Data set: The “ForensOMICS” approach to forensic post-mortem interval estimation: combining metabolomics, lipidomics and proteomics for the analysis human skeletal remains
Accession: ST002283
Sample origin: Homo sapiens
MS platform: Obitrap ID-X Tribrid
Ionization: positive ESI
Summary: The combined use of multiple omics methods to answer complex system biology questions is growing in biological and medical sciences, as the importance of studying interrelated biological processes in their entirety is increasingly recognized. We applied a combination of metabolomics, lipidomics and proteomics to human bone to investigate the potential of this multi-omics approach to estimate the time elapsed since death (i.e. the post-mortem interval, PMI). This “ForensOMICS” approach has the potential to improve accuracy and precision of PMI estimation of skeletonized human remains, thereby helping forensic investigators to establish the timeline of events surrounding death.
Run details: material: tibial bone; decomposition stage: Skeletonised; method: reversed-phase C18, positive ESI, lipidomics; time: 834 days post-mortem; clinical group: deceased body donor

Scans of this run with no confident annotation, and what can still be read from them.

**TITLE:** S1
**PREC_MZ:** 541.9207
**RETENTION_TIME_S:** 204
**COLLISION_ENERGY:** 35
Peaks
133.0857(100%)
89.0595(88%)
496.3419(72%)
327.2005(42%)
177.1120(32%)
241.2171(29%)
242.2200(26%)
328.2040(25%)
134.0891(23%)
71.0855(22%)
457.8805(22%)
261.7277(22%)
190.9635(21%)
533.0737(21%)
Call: Fragments with one fitting formula: 89.0595 C4H9O2+, 71.0855 C5H11+. Commonly read as 89.0595 (polyethylene glycol unit), though other structures fit. No formula scored well. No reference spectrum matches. The spectrum may be mixed.

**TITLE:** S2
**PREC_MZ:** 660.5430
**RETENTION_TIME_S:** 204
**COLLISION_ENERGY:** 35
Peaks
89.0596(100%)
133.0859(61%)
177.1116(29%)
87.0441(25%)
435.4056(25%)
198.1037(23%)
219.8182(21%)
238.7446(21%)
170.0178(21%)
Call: Fragments with one fitting formula: 89.0596 C4H9O2+, 87.0441 C4H7O2+. Commonly read as 89.0596 (polyethylene glycol unit), though other structures fit. No formula scored well. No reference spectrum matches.

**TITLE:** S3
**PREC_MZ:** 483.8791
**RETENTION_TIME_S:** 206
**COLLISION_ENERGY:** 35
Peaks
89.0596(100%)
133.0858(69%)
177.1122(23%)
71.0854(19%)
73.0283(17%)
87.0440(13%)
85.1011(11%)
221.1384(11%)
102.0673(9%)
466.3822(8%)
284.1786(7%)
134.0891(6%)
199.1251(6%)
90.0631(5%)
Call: Fragments with one fitting formula: 89.0596 C4H9O2+, 87.0440 C4H7O2+, 85.1011 C6H13+, 73.0283 C3H5O2+, 71.0854 C5H11+. Commonly read as 89.0596 (polyethylene glycol unit), though other structures fit. No formula scored well. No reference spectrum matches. The spectrum may be mixed.

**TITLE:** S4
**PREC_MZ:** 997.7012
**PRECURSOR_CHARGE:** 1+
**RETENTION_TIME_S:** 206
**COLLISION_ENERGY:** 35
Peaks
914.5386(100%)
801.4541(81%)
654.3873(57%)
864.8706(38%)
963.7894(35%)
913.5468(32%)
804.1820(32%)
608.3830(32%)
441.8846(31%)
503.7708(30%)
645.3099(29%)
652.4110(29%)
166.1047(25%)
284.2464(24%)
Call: Composition C50H102NaO17+; not identified further. Another ion of the same compound would help confirm this. Much of the strong signal is not assigned to this ion.

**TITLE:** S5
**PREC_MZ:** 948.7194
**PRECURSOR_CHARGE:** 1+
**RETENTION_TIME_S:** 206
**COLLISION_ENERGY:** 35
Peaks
133.0859(100%)
932.6957(63%)
177.1122(45%) C8H17O4+
341.3427(21%)
342.3462(19%)
558.3265(16%)
134.0893(15%)
117.0909(13%) C6H13O2+
175.0961(12%) C8H15O4+
386.3730(11%)
161.1171(10%) C8H17O3+
309.1909(10%) C14H29O7+
385.3675(10%) C24H49O3+
178.1155(9%)
Call: Tentatively CCCCCCCCCCCCCCCCCCOCCOCCOCCOCCOCCOCCOCCOCCOCCOCCOCCOCCOCCOCCOCCO or a related isomer (C48H98O16, [M+NH4]+). (p = 0.52).
Ranked candidates for C48H98O16 [M+NH4]+: CCCCCCCCCCCCCCCCCCOCCOCCOCCOCCOCCOCCOCCOCCOCCOCCOCCOCCOCCOCCOCCO (0.42) | other (0.58)

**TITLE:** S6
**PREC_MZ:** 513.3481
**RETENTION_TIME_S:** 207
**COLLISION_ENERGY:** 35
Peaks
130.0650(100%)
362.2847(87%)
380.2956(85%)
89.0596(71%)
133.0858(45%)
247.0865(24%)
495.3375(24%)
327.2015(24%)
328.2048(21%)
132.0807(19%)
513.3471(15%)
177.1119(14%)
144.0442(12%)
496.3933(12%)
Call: Fragments with one fitting formula: 132.0807 C9H10N+, 130.0650 C9H8N+, 89.0596 C4H9O2+. Commonly read as 130.0650 (indole methylene), 89.0596 (polyethylene glycol unit), though other structures fit. No formula scored well. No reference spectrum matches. The spectrum may be mixed.

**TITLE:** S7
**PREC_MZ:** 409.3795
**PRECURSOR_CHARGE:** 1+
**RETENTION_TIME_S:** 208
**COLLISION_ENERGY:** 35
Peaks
70.0650(100%) C4H8N+
308.2949(17%) C20H38NO+
171.1491(13%) C9H19N2O+
336.2898(12%) C21H38NO2+ (loss of C4H11N)
89.0597(3%)
195.1227(2%)
Call: Tentative composition C25H49N2O2+. This scan alone may not settle the call. (p = 0.69)

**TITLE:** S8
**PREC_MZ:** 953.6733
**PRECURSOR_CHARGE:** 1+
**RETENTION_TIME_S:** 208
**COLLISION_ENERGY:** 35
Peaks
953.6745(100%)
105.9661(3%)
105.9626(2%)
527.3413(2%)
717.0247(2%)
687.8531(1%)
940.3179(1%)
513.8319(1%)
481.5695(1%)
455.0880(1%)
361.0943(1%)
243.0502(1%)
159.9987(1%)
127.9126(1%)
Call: Tentative composition C48H98NaO16+. Another ion of the same compound would help confirm this.

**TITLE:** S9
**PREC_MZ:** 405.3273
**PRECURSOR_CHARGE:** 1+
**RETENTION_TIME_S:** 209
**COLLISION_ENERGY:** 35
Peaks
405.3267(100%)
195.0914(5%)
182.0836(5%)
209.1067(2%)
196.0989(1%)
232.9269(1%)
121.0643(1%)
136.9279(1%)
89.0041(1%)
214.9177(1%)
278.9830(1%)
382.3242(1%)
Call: Fragments with one fitting formula: 121.0643 C8H9O+. Tentative formulas, best first: C28H41N2+ (score 0.21, explains 55%). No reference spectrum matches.

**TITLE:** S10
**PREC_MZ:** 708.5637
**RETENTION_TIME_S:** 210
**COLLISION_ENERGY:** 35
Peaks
86.0969(100%) C5H12N+
245.1879(52%) C15H23N3+•
447.3622(35%)
578.4575(33%)
419.3674(31%)
691.5432(19%)
199.1820(10%)
663.5472(10%)
465.3726(9%)
358.2734(9%) C23H36NO2+
663.4590(9%)
227.1770(8%)
495.2703(7%)
532.4516(6%) C37H58NO+
Call: Tentative composition C39H74N5O6+. Another ion of the same compound would help confirm this. (p = 0.75)

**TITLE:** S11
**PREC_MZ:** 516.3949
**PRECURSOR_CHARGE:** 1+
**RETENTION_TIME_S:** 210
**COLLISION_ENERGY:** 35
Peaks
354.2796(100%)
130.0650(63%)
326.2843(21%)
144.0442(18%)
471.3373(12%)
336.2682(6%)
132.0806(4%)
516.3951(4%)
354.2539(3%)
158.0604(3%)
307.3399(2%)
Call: Neutral losses: C2H7N to 471.3373. Fragments with one fitting formula: 130.0650 C9H8N+. Commonly read as 130.0650 (indole methylene), though other structures fit. Tentative formulas, best first: C34H50N3O+ (score 0.17, explains 88%). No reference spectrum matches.

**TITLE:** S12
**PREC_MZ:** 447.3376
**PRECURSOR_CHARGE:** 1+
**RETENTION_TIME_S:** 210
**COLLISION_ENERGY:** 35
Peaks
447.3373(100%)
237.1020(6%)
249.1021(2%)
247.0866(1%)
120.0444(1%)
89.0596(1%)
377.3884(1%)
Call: Fragments with one fitting formula: 89.0596 C4H9O2+. Tentative formulas, best first: C30H43N2O+ (score 0.46, explains 64%). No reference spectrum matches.

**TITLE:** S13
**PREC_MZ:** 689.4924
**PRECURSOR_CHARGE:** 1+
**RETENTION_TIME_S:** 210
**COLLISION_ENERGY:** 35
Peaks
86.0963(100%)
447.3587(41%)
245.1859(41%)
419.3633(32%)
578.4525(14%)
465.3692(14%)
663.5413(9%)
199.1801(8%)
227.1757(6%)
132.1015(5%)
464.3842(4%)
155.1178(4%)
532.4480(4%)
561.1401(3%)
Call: Fragments with one fitting formula: 132.1015 C6H14NO2+, 86.0963 C5H12N+. Commonly read as 86.0963 (leucine or isoleucine immonium), though other structures fit. No formula scored well. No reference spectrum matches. The spectrum may be mixed.

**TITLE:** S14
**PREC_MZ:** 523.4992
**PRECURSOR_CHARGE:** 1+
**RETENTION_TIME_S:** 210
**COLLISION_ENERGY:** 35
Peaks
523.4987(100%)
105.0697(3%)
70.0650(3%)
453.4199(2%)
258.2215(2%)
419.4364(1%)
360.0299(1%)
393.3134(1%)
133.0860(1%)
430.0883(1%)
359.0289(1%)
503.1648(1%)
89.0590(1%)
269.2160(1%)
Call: Fragments with one fitting formula: 105.0697 C8H9+, 89.0590 C4H9O2+, 70.0650 C4H8N+. Commonly read as 89.0590 (polyethylene glycol unit), 70.0650 (proline immonium), though other structures fit. No formula scored well. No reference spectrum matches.

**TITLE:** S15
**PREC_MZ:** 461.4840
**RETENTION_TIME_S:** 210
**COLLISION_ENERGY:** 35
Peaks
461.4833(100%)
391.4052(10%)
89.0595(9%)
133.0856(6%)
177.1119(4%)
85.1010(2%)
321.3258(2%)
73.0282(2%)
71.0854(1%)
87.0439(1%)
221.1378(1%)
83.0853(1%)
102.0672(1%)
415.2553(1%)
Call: Fragments with one fitting formula: 89.0595 C4H9O2+, 87.0439 C4H7O2+, 85.1010 C6H13+, 83.0853 C6H11+, 73.0282 C3H5O2+, 71.0854 C5H11+. Commonly read as 89.0595 (polyethylene glycol unit), though other structures fit. No formula scored well. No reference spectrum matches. The spectrum may be mixed.

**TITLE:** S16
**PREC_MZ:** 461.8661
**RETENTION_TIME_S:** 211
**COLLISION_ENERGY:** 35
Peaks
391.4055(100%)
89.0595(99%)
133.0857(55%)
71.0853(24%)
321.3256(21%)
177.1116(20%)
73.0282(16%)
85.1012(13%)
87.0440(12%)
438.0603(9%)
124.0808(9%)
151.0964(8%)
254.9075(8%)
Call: Fragments with one fitting formula: 151.0964 C6H15O4+, 89.0595 C4H9O2+, 87.0440 C4H7O2+, 85.1012 C6H13+, 73.0282 C3H5O2+, 71.0853 C5H11+. Commonly read as 89.0595 (polyethylene glycol unit), though other structures fit. No formula scored well. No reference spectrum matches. The spectrum may be mixed.

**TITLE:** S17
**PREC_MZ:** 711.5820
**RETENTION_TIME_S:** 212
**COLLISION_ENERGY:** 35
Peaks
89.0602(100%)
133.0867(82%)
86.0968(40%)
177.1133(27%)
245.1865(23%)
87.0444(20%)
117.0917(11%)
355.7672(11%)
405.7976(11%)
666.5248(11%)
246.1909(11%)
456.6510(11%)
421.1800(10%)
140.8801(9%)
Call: Fragments with one fitting formula: 89.0602 C4H9O2+, 87.0444 C4H7O2+, 86.0968 C5H12N+. Commonly read as 89.0602 (polyethylene glycol unit), 86.0968 (leucine or isoleucine immonium), though other structures fit. No formula scored well. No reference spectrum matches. The spectrum may be mixed.

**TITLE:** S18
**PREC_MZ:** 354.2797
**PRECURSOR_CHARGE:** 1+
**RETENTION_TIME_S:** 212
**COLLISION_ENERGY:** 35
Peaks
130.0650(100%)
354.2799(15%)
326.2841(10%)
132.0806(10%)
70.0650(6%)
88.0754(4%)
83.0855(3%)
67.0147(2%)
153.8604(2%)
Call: Neutral losses: CO to 326.2841. Tentative formulas, best first: C24H36NO+ (score 0.88, explains 88%). Top candidate: [M+H]+ of C24H35NO. If C24H36NO+: peaks explained: 326.2841 C23H36N+, 132.0806 C9H10N+, 130.0650 C9H8N+, 70.0650 C4H8N+. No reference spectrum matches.

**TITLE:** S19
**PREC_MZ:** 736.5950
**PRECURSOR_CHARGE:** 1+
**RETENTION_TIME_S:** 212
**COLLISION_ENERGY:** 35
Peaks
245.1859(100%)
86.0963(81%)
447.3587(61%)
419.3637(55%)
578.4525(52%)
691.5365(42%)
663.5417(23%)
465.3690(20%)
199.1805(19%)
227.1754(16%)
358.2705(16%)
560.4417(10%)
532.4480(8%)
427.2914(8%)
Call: Neutral losses: C2H7N to 691.5365. Fragments with one fitting formula: 86.0963 C5H12N+. Commonly read as 86.0963 (leucine or isoleucine immonium), though other structures fit. No formula scored well. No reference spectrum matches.

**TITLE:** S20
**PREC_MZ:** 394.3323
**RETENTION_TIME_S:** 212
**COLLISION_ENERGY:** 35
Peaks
195.1227(100%)
89.0596(84%)
130.0861(71%) C6H12NO2+
70.0650(49%) C4H8N+
377.3271(48%) C24H43NO2+•
133.0858(45%)
71.0854(38%) C5H11+
394.3307(32%) C24H44NO3+ (precursor)
85.1010(27%) C6H13+
177.1119(14%)
227.2003(13%) C14H27O2+
151.0963(11%)
107.0701(8%) C4H11O3+
103.0389(7%) C4H7O3+
Call: Tentative composition C24H44NO3+. This scan alone may not settle the call. (p = 0.70) The spectrum may be mixed.

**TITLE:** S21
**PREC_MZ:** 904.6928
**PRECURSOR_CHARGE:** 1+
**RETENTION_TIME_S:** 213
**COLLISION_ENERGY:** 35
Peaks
133.0856(100%)
888.6685(63%)
177.1119(40%) C8H17O4+
341.3416(26%) C22H45O2+
117.0907(18%) C6H13O2+
342.3451(17%)
385.3669(16%) C24H49O3+
134.0890(15%)
221.1381(14%) C10H21O5+
386.3724(13%)
178.1154(9%)
97.1010(9%) C7H13+
309.1907(9%) C14H29O7+
175.0964(7%) C8H15O4+
Call: Tentatively CCCCCCCCCCCCCCCCCCOCCOCCOCCOCCOCCOCCOCCOCCOCCOCCOCCOCCOCCOCCO or a related isomer (C46H94O15, [M+NH4]+). (p = 0.60).
Ranked candidates for C46H94O15 [M+NH4]+: CCCCCCCCCCCCCCCCCCOCCOCCOCCOCCOCCOCCOCCOCCOCCOCCOCCOCCOCCOCCO (0.60) | other (0.40)

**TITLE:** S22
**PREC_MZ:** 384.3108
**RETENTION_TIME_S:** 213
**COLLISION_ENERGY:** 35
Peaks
117.0909(100%) C6H13O2+
86.0599(44%) C4H8NO+
68.0494(41%) C4H6N+
89.0596(40%)
103.0387(40%) C4H7O3+
175.1331(33%) C9H19O3+
190.0421(30%)
145.0382(28%)
Call: Tentative composition C22H42NO4+. (p = 0.70)

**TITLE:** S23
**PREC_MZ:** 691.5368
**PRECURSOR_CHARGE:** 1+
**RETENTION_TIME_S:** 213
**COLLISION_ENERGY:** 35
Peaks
86.0963(100%) C5H12N+
245.1859(40%) C12H25N2O3+
419.3637(31%) C26H47N2O2+
447.3586(31%) C27H47N2O3+
578.4543(12%)
465.3684(12%) C27H49N2O4+
227.1755(8%) C12H23N2O2+
663.5437(8%) C38H71N4O5+ (loss of CO)
199.1811(7%) C11H23N2O+
132.1017(7%) C6H14NO2+
532.4451(5%) C32H58N3O3+
464.3842(5%) C27H50N3O3+
306.2793(5%) C20H36NO+
133.0858(5%)
Call: Tentative composition C39H71N4O6+. (p = 0.76)

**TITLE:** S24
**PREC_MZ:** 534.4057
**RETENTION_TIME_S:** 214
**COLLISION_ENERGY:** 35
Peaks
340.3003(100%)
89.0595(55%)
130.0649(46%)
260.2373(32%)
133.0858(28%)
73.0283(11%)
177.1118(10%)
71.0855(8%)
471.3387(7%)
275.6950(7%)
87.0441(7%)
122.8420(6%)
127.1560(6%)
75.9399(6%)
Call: Fragments with one fitting formula: 130.0649 C9H8N+, 89.0595 C4H9O2+, 87.0441 C4H7O2+, 73.0283 C3H5O2+, 71.0855 C5H11+. Commonly read as 130.0649 (indole methylene), 89.0595 (polyethylene glycol unit), though other structures fit. No formula scored well. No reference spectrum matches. The spectrum may be mixed.

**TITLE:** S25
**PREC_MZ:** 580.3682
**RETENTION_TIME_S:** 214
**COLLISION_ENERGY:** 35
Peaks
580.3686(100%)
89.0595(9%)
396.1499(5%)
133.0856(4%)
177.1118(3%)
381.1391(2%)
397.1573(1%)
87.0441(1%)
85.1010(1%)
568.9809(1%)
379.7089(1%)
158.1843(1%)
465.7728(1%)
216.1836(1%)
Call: Fragments with one fitting formula: 89.0595 C4H9O2+, 87.0441 C4H7O2+, 85.1010 C6H13+. Commonly read as 89.0595 (polyethylene glycol unit), though other structures fit. No formula scored well. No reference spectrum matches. The spectrum may be mixed.

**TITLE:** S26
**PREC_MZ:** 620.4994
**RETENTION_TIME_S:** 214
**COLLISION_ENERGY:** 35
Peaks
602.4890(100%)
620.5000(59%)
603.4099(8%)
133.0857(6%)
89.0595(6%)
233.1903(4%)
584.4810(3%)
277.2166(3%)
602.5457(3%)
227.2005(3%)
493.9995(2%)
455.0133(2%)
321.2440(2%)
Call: Neutral losses: H2O to 602.4890. Tentative formulas, best first: C34H71NO6P+ (score 0.70, explains 62%). Top candidate: [M+H]+ of C34H70NO6P. If C34H71NO6P+: main product ions: 602.4890 C34H69NO5P+, 233.1903 C16H25O+. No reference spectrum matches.

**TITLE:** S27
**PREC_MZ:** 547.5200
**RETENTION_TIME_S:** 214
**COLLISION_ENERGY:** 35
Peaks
547.5198(100%) C35H67N2O2+ (precursor)
529.5089(8%) C35H65N2O+ (loss of H2O)
369.3013(1%)
160.8601(1%)
209.2555(1%)
162.8837(1%)
373.3979(1%)
235.9009(1%)
157.8488(1%)
92.1039(1%)
221.9273(1%)
Call: Tentative composition C35H67N2O2+. This scan alone may not settle the call. (p = 0.74)

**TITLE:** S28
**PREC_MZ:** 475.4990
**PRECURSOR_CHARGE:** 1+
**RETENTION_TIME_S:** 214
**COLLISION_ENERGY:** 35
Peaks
475.4987(100%) C32H63N2+ (precursor)
405.4208(5%) C27H53N2+ (loss of C5H10)
335.3417(1%) C22H43N2+
302.8134(1%)
109.8856(1%)
148.8871(1%)
Call: Tentatively 1-decyl-3-pentyl-2-tetradecylimidazol-3-ium, CCCCCCCCCCCCCCc1n(CCCCCCCCCC)cc[n+]1CCCCC or a related isomer (C32H63N2, [M]+). Likely class: Azoles. (p = 0.51).
Ranked candidates for C32H63N2 [M]+: 1-decyl-3-pentyl-2-tetradecylimidazol-3-ium, CCCCCCCCCCCCCCc1n(CCCCCCCCCC)cc[n+]1CCCCC (0.27) | 1-hexyl-2-octadecyl-3-pentylimidazol-3-ium, CCCCCCCCCCCCCCCCCCc1n(CCCCCC)cc[n+]1CCCCC (0.03) | other (0.70)

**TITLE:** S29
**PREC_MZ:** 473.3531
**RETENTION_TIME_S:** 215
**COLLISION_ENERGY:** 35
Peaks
473.3519(100%) C32H45N2O+ (precursor)
249.1021(8%) C16H13N2O+
247.0862(6%) C16H11N2O+
237.1021(6%) C15H13N2O+
341.0997(2%)
441.4867(2%)
297.7279(2%)
249.7474(2%)
94.9314(2%)
78.8968(1%)
Call: Tentative composition C32H45N2O+. This scan alone may not settle the call. (p = 0.70)
